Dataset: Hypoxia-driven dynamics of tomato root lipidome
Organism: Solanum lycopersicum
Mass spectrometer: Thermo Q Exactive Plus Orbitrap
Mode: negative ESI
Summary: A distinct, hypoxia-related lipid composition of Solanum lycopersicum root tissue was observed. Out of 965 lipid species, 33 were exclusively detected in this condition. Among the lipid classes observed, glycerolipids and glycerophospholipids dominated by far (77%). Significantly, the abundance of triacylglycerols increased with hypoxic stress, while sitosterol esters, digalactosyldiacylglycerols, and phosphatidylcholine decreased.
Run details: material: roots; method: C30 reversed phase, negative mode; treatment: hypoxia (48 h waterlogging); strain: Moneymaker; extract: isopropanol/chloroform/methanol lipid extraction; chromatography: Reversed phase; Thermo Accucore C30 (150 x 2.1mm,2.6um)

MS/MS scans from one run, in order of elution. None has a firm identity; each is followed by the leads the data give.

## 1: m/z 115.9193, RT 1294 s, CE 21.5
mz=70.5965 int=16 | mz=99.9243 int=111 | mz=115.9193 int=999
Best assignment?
Likely inorganic or metal-containing ion. A better scan would help confirm this.

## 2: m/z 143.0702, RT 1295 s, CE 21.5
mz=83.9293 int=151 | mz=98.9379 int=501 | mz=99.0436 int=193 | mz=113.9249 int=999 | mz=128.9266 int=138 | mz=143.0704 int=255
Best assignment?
Likely inorganic or metal-containing ion. A better scan would help confirm this. The spectrum may be mixed.

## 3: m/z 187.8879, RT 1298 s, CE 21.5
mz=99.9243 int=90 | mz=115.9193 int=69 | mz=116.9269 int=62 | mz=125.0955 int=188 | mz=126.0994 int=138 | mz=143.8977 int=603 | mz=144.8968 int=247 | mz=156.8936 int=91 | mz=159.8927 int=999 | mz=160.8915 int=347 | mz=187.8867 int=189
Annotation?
Likely inorganic or metal-containing ion.

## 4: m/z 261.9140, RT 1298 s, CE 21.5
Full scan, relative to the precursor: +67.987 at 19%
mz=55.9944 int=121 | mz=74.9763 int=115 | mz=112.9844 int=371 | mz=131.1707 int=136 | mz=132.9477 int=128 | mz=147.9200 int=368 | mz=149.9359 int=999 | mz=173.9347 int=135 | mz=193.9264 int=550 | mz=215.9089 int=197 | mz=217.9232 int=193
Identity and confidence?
Likely inorganic or metal-containing ion.

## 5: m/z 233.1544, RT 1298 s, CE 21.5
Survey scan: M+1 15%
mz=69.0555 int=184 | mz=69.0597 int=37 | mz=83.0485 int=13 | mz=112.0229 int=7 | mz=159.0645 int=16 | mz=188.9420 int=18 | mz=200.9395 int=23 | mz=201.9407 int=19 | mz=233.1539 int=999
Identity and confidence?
Likely inorganic or metal-containing ion. A better scan would help confirm this.

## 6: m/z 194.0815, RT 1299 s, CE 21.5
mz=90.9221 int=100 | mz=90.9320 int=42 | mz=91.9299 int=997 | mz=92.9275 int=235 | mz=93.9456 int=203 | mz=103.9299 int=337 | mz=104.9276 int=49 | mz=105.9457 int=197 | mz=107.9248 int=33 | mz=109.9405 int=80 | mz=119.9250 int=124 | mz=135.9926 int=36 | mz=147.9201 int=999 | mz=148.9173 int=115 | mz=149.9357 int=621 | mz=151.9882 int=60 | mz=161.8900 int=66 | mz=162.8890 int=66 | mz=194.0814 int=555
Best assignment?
Likely inorganic or metal-containing ion. The spectrum may be mixed.

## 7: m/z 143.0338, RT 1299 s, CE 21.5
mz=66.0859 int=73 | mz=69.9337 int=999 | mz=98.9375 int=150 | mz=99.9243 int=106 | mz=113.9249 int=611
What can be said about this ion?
Likely inorganic or metal-containing ion. A better scan would help confirm this. The spectrum may be mixed.

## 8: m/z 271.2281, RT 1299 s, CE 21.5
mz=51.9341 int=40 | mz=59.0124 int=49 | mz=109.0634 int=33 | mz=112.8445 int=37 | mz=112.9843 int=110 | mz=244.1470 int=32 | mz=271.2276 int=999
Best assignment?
Best ion formula, uncertain: C16H31O3-. A better scan would help confirm this.
